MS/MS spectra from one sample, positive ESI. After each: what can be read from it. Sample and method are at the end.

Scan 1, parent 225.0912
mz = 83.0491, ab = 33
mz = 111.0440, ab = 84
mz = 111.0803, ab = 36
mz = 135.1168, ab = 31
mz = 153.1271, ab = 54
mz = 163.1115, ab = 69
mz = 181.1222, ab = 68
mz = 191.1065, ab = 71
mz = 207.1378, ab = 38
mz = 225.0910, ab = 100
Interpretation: Best ion formula, uncertain: C15H13O2+. This spectrum alone may not be enough to confirm it. It comes off at 2.9 min.

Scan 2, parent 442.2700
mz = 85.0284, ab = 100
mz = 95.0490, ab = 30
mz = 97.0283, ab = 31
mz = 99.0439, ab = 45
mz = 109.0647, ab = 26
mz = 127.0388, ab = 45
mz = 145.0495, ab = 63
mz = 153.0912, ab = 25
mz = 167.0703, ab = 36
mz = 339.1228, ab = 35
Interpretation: Tentative formulas, best first: C23H41NO5P+ (score 0.36, explains 91%); C25H36N3O4+ (score 0.19, explains 91%). Small ions: 85.0284 C4H5O2+. It comes off at 2.9 min.

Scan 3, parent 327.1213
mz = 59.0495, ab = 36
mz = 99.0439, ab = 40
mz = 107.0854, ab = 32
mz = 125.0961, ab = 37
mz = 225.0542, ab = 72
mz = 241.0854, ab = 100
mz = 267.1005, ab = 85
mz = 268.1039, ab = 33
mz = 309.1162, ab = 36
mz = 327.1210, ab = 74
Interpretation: Tentative formulas, best first: C11H23N2O7S+ (score 0.09, explains 90%). Mass differences fit C2H4O2 to 267.1005. Small ions: 107.0854 C8H11+, 59.0495 C3H7O+. It comes off at 3.0 min.

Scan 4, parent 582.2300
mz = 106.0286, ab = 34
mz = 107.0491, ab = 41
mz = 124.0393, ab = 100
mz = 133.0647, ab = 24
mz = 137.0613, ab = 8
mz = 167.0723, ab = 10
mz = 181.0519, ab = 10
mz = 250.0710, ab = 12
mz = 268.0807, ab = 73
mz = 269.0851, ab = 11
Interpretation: No confident match or formula. It comes off at 3.1 min.

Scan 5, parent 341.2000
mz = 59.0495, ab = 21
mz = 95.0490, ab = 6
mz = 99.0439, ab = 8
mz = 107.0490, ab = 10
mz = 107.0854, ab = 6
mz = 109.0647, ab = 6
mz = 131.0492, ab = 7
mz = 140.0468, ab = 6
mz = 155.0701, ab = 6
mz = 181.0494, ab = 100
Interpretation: Small ions: 107.0854 C8H11+, 59.0495 C3H7O+. It comes off at 3.1 min.

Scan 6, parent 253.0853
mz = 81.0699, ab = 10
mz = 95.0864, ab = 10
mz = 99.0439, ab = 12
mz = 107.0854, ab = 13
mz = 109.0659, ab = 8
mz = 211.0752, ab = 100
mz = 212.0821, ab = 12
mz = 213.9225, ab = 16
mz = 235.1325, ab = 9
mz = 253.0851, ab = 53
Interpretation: Best ion formula, uncertain: C16H13O3+. (p = 0.88). It comes off at 3.3 min.
Peak assignments: 99.0439 = C5H7O2+ loss of C11H6O; 211.0752 = C14H11O2+ loss of C2H2O; 253.0851 = precursor

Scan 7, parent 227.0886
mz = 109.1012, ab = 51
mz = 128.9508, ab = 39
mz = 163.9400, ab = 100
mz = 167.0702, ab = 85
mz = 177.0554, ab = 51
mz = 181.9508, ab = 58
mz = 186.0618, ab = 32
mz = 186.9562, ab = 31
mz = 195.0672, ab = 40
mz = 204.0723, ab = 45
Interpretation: Best ion formula, uncertain: C9H16NaO5+. This spectrum alone may not be enough to confirm it. Some main peaks are unassigned, so the spectrum may be mixed. It comes off at 3.4 min.

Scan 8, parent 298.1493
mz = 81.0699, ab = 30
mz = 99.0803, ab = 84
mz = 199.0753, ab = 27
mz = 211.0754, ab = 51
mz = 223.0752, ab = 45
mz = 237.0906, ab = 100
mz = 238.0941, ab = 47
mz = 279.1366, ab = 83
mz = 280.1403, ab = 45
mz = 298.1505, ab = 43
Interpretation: Mass differences fit H2O to 280.1403. Small ions: 81.0699 C6H9+. It comes off at 3.4 min.

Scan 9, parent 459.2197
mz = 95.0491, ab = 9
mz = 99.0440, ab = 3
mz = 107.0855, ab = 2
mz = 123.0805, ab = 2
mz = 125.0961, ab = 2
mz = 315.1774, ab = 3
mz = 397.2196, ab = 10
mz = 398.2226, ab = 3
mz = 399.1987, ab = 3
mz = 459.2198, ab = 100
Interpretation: Tentative formulas, best first: C26H35O5S+ (score 0.20, explains 95%); C17H35N2O12+ (score 0.13, explains 96%); C20H36NaO10+ (score 0.09, explains 95%). Mass differences fit C2H4O2 to 399.1987. Small ions: 107.0855 C8H11+. It comes off at 3.4 min.

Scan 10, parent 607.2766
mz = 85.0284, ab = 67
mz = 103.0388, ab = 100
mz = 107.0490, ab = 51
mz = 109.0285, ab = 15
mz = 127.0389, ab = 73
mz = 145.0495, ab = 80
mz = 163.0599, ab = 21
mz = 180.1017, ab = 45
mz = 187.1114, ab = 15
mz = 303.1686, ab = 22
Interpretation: Ion C31H43O12+, likely [M+H]+ of C31H42O12; structure open. (p = 0.88). It comes off at 3.4 min.
Chance of each structure for C31H42O12 [M+H]+: CC(O)(CC(=O)O)CC(=O)OCC1OC(OC(CCCCc2ccc(O)cc2)CCc2ccc(O)cc2)C(O)C(O)C1O (in silico), p=0.13; something else, p=0.87
Peak assignments: 85.0284 = C4H5O2+; 103.0388 = C4H7O3+; 107.0490 = C7H7O+; 109.0285 = C6H5O2+; 127.0389 = C6H7O3+; 145.0495 = C6H9O4+; 163.0599 = C6H11O5+; 187.1114 = C13H15O+

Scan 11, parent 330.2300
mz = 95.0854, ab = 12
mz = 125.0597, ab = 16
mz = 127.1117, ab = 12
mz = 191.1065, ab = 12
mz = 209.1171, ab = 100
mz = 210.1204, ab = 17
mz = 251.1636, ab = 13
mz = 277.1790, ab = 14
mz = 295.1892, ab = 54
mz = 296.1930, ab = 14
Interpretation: Ion C17H32NO5+, likely [M+NH4]+ of C17H28O5; structure open. Some main peaks are unassigned, so the spectrum may be mixed. It comes off at 3.5 min.

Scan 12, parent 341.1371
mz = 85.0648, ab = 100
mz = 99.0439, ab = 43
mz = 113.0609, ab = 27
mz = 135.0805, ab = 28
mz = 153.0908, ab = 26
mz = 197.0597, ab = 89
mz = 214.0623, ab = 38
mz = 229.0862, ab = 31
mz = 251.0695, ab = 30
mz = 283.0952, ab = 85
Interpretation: Tentative formulas, best first: C20H21O5+ (score 0.76, explains 100%); C12H25N2O7S+ (score 0.10, explains 100%). If C20H21O5+: fragment formulas: 283.0952 C17H15O4+, 251.0695 C16H11O3+, 229.0862 C14H13O3+, 197.0597 C13H9O2+, 153.0908 C9H13O2+, 135.0805 C9H11O+, 113.0609 C6H9O2+, 99.0439 C5H7O2+, 85.0648 C5H9O+. It comes off at 3.5 min.

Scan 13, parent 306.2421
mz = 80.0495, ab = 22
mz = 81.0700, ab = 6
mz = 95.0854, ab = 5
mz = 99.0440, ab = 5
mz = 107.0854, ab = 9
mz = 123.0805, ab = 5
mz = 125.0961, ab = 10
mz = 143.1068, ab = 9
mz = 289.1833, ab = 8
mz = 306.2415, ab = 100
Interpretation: Ion C19H32NO2+, likely [M]+ of C19H32NO2; structure open. (p = 0.90). It comes off at 3.6 min.
Chance of each structure for C19H32NO2 [M]+: 14-pyridin-1-ium-1-yltetradecanoic acid, O=C(O)CCCCCCCCCCCCC[n+]1ccccc1, p=0.39; something else, p=0.61
Peak assignments: 80.0495 = C5H6N+; 81.0700 = C6H9+; 95.0854 = C7H11+; 99.0440 = C5H7O2+; 107.0854 = C8H11+ loss of C11H21NO2; 143.1068 = C8H15O2+ loss of C11H17N; 306.2415 = precursor

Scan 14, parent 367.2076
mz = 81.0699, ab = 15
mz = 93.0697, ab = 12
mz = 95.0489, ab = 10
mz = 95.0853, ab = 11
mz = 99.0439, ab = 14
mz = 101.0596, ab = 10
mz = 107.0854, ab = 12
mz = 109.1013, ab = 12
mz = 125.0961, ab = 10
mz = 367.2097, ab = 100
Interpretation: Best ion formula, uncertain: C20H31O6+. (p = 0.67). It comes off at 3.6 min.
Peak assignments: 81.0699 = C6H9+; 93.0697 = C7H9+; 95.0489 = C6H7O+; 95.0853 = C7H11+; 99.0439 = C5H7O2+; 101.0596 = C5H9O2+; 107.0854 = C8H11+; 109.1013 = C8H13+; 367.2097 = precursor

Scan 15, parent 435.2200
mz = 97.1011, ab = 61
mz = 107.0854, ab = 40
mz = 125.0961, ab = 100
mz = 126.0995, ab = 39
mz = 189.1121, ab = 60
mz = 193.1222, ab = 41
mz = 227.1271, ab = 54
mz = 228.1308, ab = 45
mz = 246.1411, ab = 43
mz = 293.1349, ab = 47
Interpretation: Small ions: 107.0854 C8H11+, 97.1011 C7H13+. It comes off at 3.8 min.

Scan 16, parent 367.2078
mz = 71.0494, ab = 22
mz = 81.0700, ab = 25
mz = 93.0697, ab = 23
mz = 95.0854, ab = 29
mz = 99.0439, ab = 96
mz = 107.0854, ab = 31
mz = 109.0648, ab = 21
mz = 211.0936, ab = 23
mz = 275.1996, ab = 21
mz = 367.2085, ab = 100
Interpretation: Best ion formula, uncertain: C20H31O6+. (p = 0.67). It comes off at 4.1 min.
Peak assignments: 71.0494 = C4H7O+; 81.0700 = C6H9+; 93.0697 = C7H9+; 95.0854 = C7H11+; 99.0439 = C5H7O2+; 107.0854 = C8H11+; 109.0648 = C7H9O+; 275.1996 = C18H27O2+ loss of C2H4O4; 367.2085 = precursor

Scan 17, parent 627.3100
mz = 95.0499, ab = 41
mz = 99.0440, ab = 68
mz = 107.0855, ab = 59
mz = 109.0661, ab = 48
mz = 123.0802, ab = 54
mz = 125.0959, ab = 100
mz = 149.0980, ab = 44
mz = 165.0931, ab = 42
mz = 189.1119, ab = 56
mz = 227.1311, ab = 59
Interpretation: Small ions: 107.0855 C8H11+, 95.0499 C6H7O+. It comes off at 4.1 min.

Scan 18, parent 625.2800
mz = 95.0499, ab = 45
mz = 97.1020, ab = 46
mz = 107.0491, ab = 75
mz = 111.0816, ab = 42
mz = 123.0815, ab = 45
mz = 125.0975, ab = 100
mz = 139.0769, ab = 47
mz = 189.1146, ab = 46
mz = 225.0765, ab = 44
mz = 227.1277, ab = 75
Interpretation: Small ions: 111.0816 C7H11O+, 97.1020 C7H13+, 95.0499 C6H7O+. It comes off at 4.2 min.

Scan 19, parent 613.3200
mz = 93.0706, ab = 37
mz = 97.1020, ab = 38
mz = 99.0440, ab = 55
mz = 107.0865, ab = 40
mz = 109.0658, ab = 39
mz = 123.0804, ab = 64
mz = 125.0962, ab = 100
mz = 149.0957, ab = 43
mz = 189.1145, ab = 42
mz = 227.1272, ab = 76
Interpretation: Small ions: 109.0658 C7H9O+, 107.0865 C8H11+, 97.1020 C7H13+, 93.0706 C7H9+. It comes off at 4.2 min.

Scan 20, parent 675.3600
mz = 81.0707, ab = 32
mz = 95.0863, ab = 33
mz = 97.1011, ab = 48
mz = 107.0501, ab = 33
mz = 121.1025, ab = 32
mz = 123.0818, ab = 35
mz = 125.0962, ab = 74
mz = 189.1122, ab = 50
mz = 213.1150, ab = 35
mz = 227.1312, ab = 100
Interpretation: Small ions: 107.0501 C7H7O+, 97.1011 C7H13+, 95.0863 C7H11+, 81.0707 C6H9+. It comes off at 4.3 min.

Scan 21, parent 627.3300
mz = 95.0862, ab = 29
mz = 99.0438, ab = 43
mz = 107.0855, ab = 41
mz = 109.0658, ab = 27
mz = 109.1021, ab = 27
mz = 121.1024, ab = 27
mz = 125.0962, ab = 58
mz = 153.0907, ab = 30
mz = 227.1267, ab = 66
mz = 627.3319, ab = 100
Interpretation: Small ions: 121.1024 C9H13+, 109.1021 C8H13+, 109.0658 C7H9O+, 107.0855 C8H11+, 95.0862 C7H11+. It comes off at 4.4 min.

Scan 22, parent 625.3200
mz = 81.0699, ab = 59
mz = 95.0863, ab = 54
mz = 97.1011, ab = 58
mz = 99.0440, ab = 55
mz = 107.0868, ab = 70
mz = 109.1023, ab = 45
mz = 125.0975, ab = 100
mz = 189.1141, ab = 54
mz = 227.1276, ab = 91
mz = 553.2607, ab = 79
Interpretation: Best ion formula, uncertain: C30H50NaO12+. Another ion of the same compound would help confirm this. (p = 0.63). It comes off at 4.4 min.
Peak assignments: 81.0699 = C6H9+; 95.0863 = C7H11+; 97.1011 = C7H13+; 99.0440 = C5H7O2+; 107.0868 = C8H11+; 109.1023 = C8H13+; 227.1276 = C12H19O4+

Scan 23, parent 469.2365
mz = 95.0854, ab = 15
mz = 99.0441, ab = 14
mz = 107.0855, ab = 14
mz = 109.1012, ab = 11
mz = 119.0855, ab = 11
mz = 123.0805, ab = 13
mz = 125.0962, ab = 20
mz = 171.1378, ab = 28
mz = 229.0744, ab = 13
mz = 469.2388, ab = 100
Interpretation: Ion C22H38NaO9+, likely [M+Na]+ of C22H38O9; structure open. This scan alone may not settle the call. (p = 0.75). It comes off at 4.5 min.
Peak assignments: 95.0854 = C7H11+; 99.0441 = C5H7O2+; 107.0855 = C8H11+; 109.1012 = C8H13+; 119.0855 = C9H11+; 171.1378 = C10H19O2+; 469.2388 = precursor

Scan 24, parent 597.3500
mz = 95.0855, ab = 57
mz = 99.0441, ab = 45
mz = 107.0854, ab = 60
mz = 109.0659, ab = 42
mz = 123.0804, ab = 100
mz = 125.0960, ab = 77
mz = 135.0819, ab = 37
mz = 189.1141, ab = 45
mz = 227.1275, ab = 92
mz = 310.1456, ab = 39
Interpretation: Small ions: 109.0659 C7H9O+, 107.0854 C8H11+, 95.0855 C7H11+. It comes off at 4.5 min.

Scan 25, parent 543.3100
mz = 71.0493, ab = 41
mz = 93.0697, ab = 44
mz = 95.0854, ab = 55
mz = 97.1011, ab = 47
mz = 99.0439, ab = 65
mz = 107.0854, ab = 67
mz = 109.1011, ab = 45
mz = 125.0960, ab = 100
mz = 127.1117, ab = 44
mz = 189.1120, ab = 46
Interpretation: Tentative formulas, best first: C27H47N2O7S+ (score 0.28, explains 96%). Small ions: 109.1011 C8H13+, 107.0854 C8H11+, 97.1011 C7H13+, 95.0854 C7H11+, 93.0697 C7H9+. It comes off at 4.8 min.

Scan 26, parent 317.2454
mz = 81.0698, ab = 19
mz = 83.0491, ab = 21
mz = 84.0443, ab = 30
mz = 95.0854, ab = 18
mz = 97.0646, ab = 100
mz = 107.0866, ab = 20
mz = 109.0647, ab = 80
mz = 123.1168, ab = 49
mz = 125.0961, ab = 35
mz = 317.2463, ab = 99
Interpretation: Tentatively 20-hydroxypregn-4-en-3-one, CC(O)C1CCC2C3CCC4=CC(=O)CCC4(C)C3CCC12C (C21H32O2, [M+H]+). Class: Steroids and steroid derivatives. (p = 0.52). It comes off at 4.8 min.
Chance of each structure for C21H32O2 [M+H]+: 20-hydroxypregn-4-en-3-one, CC(O)C1CCC2C3CCC4=CC(=O)CCC4(C)C3CCC12C, p=0.52; Calusterone, CC1CC2=CC(=O)CCC2(C)C2CCC3(C)C(CCC3(C)O)C12, p=0.07; CC1CC2=CC(=O)CCC2(C)C2CCC3(C)C(O)CCC3C12C, p=0.04; something else, p=0.37
Peak assignments: 81.0698 = C6H9+; 83.0491 = C5H7O+; 95.0854 = C7H11+; 97.0646 = C6H9O+; 107.0866 = C8H11+; 109.0647 = C7H9O+; 123.1168 = C9H15+ loss of C12H18O2; 317.2463 = precursor

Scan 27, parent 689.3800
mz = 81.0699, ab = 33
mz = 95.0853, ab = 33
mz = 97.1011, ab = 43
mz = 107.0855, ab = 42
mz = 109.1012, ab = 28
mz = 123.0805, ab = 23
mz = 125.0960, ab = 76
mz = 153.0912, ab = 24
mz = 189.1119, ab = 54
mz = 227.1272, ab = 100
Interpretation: Small ions: 109.1012 C8H13+, 107.0855 C8H11+, 97.1011 C7H13+, 95.0853 C7H11+, 81.0699 C6H9+. It comes off at 4.8 min.

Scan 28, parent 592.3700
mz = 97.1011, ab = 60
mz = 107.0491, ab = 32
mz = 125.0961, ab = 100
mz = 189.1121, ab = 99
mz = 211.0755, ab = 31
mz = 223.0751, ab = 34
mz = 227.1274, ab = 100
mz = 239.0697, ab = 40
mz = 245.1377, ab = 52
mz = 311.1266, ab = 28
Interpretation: Best ion formula, uncertain: C29H54NO11+. This scan alone may not settle the call. (p = 0.72). It comes off at 4.9 min.
Peak assignments: 97.1011 = C7H13+; 107.0491 = C7H7O+; 189.1121 = C9H17O4+; 211.0755 = C14H11O2+; 223.0751 = C15H11O2+; 227.1274 = C12H19O4+; 239.0697 = C15H11O3+; 245.1377 = C12H21O5+; 311.1266 = C19H19O4+

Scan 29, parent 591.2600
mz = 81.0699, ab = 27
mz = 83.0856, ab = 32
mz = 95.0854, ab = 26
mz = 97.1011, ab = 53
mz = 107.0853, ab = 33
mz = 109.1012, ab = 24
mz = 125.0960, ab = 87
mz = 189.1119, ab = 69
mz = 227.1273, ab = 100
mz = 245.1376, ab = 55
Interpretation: Tentative formulas, best first: C34H39O9+ (score 0.12, explains 96%); C22H43N2O16+ (score 0.11, explains 96%); C27H43O14+ (score 0.10, explains 96%). Small ions: 109.1012 C8H13+, 107.0853 C8H11+, 97.1011 C7H13+, 95.0854 C7H11+, 83.0856 C6H11+, 81.0699 C6H9+. It comes off at 5.0 min.

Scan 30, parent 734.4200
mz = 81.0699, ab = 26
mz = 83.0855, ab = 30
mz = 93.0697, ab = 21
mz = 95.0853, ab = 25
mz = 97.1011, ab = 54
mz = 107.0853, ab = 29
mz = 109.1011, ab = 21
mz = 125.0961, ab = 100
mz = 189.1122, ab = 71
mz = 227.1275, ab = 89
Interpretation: Tentative formulas, best first: C36H65NO12P+ (score 0.13, explains 100%). Small ions: 109.1011 C8H13+, 107.0853 C8H11+, 97.1011 C7H13+, 95.0853 C7H11+, 93.0697 C7H9+, 83.0855 C6H11+, 81.0699 C6H9+. It comes off at 5.0 min.

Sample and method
Organism or sample type: Homo sapiens
Mass spectrometer: Q Exactive
Preparation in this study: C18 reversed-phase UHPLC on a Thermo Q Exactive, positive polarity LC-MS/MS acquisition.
Method: C18 RP-UHPLC, positive mode, Q Exactive
Material: feces
Dataset: ONR HumanStudy
Repository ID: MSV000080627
